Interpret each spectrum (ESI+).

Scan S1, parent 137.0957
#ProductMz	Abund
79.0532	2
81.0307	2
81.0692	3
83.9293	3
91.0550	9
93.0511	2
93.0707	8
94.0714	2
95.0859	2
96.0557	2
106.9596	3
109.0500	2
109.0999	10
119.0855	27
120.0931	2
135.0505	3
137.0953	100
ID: Best ion formula, uncertain: C9H13O+. This scan alone may not settle the call. Estimated probability 0.90. RT = 1.9 min.
Assigned peaks: 137.0953 C9H13O+ (precursor); 119.0855 C9H11+ (H2O lost); 95.0859 C7H11+ (C2H2O lost); 91.0550 C7H7+ (C2H6O lost); 81.0692 C6H9+ (C3H4O lost); 79.0532 C6H7+ (C3H6O lost)

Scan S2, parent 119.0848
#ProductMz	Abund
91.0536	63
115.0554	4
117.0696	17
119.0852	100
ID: Best ion formula, uncertain: C9H11+. This scan alone may not settle the call. Estimated probability 0.85. RT = 2.0 min.
Assigned peaks: 119.0852 C9H11+ (precursor); 91.0536 C7H7+ (C2H4 lost)
Chance of each structure for C9H12O [M+H-H2O]+: 2-Phenyl-2-propanol, CC(C)(O)c1ccccc1, p=17%; other, p=83%

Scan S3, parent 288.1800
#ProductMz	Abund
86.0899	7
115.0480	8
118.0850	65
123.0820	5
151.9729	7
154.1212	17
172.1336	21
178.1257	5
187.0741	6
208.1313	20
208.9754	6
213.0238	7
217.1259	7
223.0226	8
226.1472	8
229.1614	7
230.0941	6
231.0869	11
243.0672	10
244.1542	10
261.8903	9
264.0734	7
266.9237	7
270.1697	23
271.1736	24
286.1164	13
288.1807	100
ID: Ion formula C14H26NO5+; adduct and structure open. This scan alone may not settle the call. RT = 2.0 min

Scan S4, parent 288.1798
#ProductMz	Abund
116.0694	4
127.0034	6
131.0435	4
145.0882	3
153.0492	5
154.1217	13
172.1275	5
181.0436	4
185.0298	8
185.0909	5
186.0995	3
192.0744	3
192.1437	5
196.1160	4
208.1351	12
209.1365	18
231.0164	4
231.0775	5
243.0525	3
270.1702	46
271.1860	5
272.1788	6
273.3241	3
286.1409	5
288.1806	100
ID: Ion formula C14H26NO5+; adduct and structure open. This scan alone may not settle the call. RT = 2.0 min

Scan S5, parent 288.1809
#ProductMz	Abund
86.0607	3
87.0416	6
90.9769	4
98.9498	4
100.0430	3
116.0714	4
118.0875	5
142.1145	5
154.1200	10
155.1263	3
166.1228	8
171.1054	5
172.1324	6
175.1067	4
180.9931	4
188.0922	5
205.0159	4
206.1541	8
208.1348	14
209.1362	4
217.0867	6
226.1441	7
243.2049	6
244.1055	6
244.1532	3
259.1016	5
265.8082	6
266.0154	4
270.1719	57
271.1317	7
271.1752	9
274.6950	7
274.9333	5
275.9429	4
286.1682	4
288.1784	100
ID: Ion formula C14H26NO5+; adduct and structure open. This scan alone may not settle the call. RT = 2.1 min

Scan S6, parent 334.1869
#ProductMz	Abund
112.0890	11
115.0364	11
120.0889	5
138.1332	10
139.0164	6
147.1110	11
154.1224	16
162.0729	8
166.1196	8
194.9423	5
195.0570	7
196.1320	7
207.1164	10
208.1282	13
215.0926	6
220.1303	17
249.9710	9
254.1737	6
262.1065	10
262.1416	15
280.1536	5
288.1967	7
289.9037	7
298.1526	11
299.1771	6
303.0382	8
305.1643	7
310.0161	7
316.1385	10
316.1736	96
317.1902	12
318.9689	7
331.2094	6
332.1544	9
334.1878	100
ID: Ion C15H28NO7+, likely [M+H]+ of C15H27NO7; structure open. This scan alone may not settle the call. Estimated probability 0.82. RT = 2.1 min.
Assigned peaks: 334.1878 C15H28NO7+ (precursor); 316.1736 C15H26NO6+ (H2O lost); 280.1536 C15H22NO4+ (3 H2O lost); 262.1416 C15H20NO3+ (H8O4 lost); 254.1737 C14H24NO3+ (CH4O4 lost); 196.1320 C11H18NO2+; 154.1224 C9H16NO+

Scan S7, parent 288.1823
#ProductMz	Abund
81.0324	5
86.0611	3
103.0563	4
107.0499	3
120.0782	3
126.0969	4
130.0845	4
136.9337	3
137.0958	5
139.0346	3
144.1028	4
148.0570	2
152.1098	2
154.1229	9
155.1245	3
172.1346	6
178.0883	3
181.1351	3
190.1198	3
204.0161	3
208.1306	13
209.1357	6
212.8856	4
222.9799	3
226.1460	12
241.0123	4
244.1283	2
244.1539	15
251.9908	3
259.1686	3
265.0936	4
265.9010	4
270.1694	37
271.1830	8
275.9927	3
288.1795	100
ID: Best ion formula, uncertain: C14H26NO5+. This scan alone may not settle the call. Estimated probability 0.60. RT = 2.1 min.
Assigned peaks: 288.1795 C14H26NO5+ (precursor); 270.1694 C14H24NO4+ (H2O lost); 244.1539 C12H22NO4+ (C2H4O lost); 154.1229 C9H16NO+; 137.0958 C9H13O+; 107.0499 C7H7O+; 81.0324 C5H5O+

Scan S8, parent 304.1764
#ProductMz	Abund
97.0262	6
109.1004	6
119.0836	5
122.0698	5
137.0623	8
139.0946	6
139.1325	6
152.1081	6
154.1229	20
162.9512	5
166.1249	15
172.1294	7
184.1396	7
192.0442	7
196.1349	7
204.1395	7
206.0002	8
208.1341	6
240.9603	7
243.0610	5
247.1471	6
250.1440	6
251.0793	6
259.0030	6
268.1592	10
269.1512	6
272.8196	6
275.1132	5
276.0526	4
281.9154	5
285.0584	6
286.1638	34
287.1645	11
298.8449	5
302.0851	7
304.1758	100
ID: Best ion formula, uncertain: C14H26NO6+. This scan alone may not settle the call. RT = 2.1 min

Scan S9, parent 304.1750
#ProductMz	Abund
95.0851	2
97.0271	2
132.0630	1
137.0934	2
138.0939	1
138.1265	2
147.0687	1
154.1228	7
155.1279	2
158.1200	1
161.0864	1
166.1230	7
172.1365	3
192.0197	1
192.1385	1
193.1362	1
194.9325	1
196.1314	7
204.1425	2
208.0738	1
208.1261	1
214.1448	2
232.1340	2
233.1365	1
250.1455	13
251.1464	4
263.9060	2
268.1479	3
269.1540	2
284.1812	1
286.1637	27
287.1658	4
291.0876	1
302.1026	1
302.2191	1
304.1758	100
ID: Best ion formula, uncertain: C14H26NO6+. This scan alone may not settle the call. Estimated probability 0.73. RT = 2.1 min.
Assigned peaks: 304.1758 C14H26NO6+ (precursor); 286.1637 C14H24NO5+ (H2O lost); 233.1365 C11H21O5+ (C3H5NO lost); 232.1340 C14H18NO2+ (H8O4 lost); 192.1385 C12H18NO+; 166.1230 C10H16NO+; 154.1228 C9H16NO+; 138.1265 C9H16N+; 95.0851 C7H11+
Chance of each structure for C14H25NO6 [M+H]+: CC(C)CC1CC(=O)N(CC2(O)OCC(O)C(O)C2O)C1, p=19%; CCCCC1CCN(CC2(O)OCC(O)C(O)C2O)C1=O, p=8%; CC(C)CC1CCN(CC2(O)OCC(O)C(O)C2O)C1=O, p=6%; other, p=67%

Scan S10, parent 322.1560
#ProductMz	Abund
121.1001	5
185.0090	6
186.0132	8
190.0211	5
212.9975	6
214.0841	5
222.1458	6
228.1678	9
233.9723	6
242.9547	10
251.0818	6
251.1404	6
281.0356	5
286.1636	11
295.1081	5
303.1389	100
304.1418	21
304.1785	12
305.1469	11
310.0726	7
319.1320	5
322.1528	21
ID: Best ion formula, uncertain: C19H20N3O2+. This scan alone may not settle the call. RT = 2.1 min

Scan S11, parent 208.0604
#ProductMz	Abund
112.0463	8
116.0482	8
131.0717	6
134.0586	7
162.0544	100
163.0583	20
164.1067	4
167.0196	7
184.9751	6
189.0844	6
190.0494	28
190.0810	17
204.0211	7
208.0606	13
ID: Ion C10H10NO4+, likely [M+H]+ of C10H9NO4; structure open. This scan alone may not settle the call. Estimated probability 0.92. RT = 2.1 min.
Assigned peaks: 208.0606 C10H10NO4+ (precursor); 190.0494 C10H8NO3+ (H2O lost); 162.0544 C9H8NO2+ (CH2O2 lost)

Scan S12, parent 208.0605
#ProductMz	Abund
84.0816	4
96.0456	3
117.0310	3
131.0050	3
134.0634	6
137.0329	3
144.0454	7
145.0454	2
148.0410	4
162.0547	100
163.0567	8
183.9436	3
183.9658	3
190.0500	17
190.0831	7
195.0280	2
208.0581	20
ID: Ion C10H10NO4+, likely [M+H]+ of C10H9NO4; structure open. This scan alone may not settle the call. Estimated probability 0.92. RT = 2.2 min.
Assigned peaks: 208.0581 C10H10NO4+ (precursor); 190.0500 C10H8NO3+ (H2O lost); 162.0547 C9H8NO2+ (CH2O2 lost)

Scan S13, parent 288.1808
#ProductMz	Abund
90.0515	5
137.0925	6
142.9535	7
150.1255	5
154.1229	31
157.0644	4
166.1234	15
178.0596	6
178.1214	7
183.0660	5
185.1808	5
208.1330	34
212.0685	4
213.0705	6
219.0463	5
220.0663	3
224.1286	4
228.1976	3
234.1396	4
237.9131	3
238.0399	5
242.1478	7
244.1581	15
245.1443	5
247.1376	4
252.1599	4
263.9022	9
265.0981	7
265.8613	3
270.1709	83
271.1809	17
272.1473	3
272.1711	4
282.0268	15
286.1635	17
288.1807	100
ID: Best ion formula, uncertain: C14H26NO5+. Estimated probability 0.59. RT = 2.2 min.
Assigned peaks: 288.1807 C14H26NO5+ (precursor); 270.1709 C14H24NO4+ (H2O lost); 252.1599 C14H22NO3+ (2 H2O lost); 224.1286 C12H18NO3+ (C2H8O2 lost); 208.1330 C12H18NO2+ (C2H8O3 lost); 178.1214 C11H16NO+; 166.1234 C10H16NO+; 157.0644 C11H9O+; 154.1229 C9H16NO+

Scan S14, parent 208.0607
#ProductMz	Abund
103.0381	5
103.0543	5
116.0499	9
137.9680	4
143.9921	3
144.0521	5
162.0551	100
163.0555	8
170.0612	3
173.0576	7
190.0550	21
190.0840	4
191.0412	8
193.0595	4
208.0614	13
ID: Ion C10H10NO4+, likely [M+H]+ of C10H9NO4; structure open. This scan alone may not settle the call. Estimated probability 0.92. RT = 2.2 min.
Assigned peaks: 208.0614 C10H10NO4+ (precursor); 162.0551 C9H8NO2+ (CH2O2 lost); 116.0499 C8H6N+ (C2H4O4 lost); 103.0543 C8H7+; 103.0381 C4H7O3+

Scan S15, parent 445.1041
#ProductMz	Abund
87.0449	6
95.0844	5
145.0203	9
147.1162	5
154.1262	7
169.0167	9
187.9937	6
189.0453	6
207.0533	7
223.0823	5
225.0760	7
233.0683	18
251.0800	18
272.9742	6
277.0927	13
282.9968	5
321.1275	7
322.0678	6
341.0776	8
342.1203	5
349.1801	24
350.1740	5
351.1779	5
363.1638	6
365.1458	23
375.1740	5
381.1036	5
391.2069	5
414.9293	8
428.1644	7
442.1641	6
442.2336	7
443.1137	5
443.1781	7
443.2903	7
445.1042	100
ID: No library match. Formula: undetermined. Mass differences fit SO3 to 365.1458. Small ions: 147.1162 C11H15+, 87.0449 C4H7O2+. RT = 2.2 min

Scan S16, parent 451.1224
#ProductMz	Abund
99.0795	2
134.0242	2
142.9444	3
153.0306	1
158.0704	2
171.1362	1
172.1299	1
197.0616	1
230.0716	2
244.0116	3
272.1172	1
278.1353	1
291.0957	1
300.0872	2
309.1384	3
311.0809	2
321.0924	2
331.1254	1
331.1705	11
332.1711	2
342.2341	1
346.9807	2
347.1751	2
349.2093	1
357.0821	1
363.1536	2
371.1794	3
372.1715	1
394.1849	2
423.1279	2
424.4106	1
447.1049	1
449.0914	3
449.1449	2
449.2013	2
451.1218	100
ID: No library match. Formula: undetermined. Mass differences fit CO to 423.1279. Small ions: 158.0704 C9H8N3+. RT = 2.2 min

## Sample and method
Source: Homo sapiens
Mass spectrometer: maXis impact HD
Sample: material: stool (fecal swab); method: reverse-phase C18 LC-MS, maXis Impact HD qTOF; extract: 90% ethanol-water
Data set: American Gut Phase 1 - Metabolomics
